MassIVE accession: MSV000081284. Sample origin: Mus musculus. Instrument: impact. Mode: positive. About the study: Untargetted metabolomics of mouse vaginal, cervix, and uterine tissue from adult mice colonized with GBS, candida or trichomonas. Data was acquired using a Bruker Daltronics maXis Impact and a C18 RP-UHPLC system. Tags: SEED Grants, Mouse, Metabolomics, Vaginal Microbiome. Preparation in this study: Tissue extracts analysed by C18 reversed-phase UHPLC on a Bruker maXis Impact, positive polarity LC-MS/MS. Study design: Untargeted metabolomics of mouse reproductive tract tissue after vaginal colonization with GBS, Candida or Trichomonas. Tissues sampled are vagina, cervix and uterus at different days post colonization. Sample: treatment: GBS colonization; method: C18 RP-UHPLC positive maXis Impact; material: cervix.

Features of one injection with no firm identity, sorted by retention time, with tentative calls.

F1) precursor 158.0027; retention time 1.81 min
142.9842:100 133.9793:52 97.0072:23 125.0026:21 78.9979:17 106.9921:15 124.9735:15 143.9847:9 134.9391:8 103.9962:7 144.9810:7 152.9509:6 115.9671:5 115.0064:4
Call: Reads as inorganic or metal-containing ion. Estimated probability 0.80.

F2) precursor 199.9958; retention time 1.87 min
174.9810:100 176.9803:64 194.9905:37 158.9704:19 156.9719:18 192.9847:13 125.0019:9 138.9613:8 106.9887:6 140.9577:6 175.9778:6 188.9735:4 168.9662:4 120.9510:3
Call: Reads as inorganic or metal-containing ion. Estimated probability 0.80.

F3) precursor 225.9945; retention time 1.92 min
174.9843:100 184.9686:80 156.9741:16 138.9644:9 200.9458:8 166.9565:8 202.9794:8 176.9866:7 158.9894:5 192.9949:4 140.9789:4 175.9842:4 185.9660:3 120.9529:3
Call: Reads as inorganic or metal-containing ion. Estimated probability 0.80.

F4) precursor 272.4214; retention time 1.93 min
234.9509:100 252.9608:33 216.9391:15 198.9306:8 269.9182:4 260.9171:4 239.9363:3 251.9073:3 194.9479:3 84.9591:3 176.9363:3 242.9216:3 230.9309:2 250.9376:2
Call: Reads as inorganic or metal-containing ion. Estimated probability 0.80.

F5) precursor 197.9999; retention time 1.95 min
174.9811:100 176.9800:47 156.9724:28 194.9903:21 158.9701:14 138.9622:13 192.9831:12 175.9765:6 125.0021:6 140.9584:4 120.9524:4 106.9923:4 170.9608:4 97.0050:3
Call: Reads as inorganic or metal-containing ion. Estimated probability 0.80.

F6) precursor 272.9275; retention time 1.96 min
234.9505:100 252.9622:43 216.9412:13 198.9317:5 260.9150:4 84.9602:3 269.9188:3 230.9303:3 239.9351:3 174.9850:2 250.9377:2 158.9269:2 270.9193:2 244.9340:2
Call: Reads as inorganic or metal-containing ion. Estimated probability 0.80.

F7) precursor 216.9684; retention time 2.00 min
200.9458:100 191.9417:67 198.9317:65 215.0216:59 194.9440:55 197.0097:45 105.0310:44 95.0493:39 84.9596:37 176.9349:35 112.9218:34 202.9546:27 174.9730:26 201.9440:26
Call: Reads as inorganic or metal-containing ion. Estimated probability 0.80.

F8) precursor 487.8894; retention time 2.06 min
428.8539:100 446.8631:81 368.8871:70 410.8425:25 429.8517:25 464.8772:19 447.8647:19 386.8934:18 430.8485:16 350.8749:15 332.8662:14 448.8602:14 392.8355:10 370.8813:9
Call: Reads as inorganic or metal-containing ion. Estimated probability 0.80.

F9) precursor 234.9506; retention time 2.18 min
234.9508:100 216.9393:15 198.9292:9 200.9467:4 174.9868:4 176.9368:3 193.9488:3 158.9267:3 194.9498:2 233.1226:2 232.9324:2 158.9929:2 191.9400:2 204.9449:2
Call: Reads as inorganic or metal-containing ion. Estimated probability 0.80.

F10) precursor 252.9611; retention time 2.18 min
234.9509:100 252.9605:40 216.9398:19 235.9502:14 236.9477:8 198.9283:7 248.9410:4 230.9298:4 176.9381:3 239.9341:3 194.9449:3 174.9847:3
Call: Reads as inorganic or metal-containing ion. Estimated probability 0.80.

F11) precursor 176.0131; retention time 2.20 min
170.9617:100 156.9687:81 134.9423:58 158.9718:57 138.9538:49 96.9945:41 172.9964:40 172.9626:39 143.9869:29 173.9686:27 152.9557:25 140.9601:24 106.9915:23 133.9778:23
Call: Reads as inorganic or metal-containing ion. Estimated probability 0.80.

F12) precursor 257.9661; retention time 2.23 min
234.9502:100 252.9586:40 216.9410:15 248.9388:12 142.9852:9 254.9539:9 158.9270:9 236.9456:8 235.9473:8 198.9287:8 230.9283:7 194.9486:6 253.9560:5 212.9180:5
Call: Reads as inorganic or metal-containing ion. Estimated probability 0.80.

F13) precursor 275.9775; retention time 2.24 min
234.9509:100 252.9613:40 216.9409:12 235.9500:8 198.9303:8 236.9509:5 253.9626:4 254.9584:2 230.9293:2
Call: Reads as inorganic or metal-containing ion. Estimated probability 0.80.

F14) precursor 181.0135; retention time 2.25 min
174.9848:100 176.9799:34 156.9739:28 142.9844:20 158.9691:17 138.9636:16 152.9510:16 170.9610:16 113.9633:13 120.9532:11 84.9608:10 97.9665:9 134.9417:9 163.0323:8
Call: Reads as inorganic or metal-containing ion. Estimated probability 0.80.

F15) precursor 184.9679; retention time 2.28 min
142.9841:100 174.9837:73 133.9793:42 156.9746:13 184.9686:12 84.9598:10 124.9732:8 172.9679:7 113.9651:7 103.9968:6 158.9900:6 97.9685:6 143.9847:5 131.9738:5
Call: Reads as inorganic or metal-containing ion. Estimated probability 0.80.

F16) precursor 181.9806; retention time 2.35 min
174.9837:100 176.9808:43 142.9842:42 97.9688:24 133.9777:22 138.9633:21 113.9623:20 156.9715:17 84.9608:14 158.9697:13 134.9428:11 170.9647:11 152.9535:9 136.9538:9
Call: Reads as inorganic or metal-containing ion. Estimated probability 0.80.

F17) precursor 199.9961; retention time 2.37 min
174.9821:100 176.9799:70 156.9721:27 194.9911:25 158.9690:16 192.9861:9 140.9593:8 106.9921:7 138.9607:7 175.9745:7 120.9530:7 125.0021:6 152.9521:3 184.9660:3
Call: Reads as inorganic or metal-containing ion. Estimated probability 0.80.

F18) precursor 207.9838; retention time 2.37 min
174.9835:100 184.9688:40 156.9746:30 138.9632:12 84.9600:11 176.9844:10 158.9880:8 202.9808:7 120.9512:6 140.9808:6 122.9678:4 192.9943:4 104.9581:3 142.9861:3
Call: Reads as inorganic or metal-containing ion. Estimated probability 0.80.

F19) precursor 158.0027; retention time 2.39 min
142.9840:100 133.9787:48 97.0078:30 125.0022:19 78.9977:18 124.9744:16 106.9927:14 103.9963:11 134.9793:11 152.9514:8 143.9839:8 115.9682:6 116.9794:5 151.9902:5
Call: Reads as inorganic or metal-containing ion. Estimated probability 0.80.

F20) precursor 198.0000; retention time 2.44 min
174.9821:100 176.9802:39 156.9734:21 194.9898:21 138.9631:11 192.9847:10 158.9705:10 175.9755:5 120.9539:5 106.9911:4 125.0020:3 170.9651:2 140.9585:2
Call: Reads as inorganic or metal-containing ion. Estimated probability 0.80.

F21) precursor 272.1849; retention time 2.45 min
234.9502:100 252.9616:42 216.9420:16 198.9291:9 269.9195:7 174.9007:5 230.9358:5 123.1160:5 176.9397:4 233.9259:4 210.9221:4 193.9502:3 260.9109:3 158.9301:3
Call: Reads as inorganic or metal-containing ion. Estimated probability 0.80.

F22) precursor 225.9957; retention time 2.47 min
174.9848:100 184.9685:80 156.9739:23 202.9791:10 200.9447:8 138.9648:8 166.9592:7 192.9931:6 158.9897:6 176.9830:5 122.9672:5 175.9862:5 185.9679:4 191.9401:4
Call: Reads as inorganic or metal-containing ion. Estimated probability 0.80.

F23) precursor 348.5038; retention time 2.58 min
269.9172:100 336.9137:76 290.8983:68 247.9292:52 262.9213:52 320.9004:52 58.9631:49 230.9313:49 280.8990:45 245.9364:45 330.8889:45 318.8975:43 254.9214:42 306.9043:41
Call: Reads as inorganic or metal-containing ion. Estimated probability 0.65.

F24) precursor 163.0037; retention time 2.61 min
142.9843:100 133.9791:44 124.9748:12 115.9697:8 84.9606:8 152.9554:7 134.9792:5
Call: Reads as inorganic or metal-containing ion. Estimated probability 0.80.

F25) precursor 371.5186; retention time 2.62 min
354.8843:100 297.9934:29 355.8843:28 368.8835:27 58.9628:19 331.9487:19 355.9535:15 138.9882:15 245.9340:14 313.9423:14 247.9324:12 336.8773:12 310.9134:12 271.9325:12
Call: Reads as inorganic or metal-containing ion. Estimated probability 0.80.

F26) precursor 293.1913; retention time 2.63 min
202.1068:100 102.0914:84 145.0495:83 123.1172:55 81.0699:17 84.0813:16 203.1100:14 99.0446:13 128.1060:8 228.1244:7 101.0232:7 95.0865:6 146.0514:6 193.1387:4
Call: Unassigned.

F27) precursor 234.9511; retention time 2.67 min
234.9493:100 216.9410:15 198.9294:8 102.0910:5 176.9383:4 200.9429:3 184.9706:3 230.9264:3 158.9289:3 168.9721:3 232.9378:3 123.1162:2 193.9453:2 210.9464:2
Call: Reads as inorganic or metal-containing ion. Estimated probability 0.80.

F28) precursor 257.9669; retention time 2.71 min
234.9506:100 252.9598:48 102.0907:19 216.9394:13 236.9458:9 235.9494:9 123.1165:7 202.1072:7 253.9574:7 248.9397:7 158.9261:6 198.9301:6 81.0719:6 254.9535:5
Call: Reads as inorganic or metal-containing ion. Estimated probability 0.80.

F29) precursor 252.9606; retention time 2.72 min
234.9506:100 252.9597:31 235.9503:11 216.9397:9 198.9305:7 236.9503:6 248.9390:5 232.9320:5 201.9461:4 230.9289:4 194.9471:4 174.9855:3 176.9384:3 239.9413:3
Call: Reads as inorganic or metal-containing ion. Estimated probability 0.80.
